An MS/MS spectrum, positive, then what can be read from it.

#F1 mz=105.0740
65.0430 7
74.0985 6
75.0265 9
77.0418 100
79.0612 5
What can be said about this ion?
Likely formula C5H12S ([M+H]+, ion C5H13S+). Elutes at 2.5 min.
Structure candidates for C5H12S [M+H]+, most likely first: 1-Pentanethiol, CCCCCS: 0.41 | 3-Methyl-1-butanethiol, CC(C)CCS: 0.12 | 2-Methyl-1-butanethiol, CCC(C)CS: 0.09 | something else: 0.38
Peak assignments: 75.0265 C3H7S+ (C2H6 lost) | 77.0418 C3H9S+ (C2H4 lost)
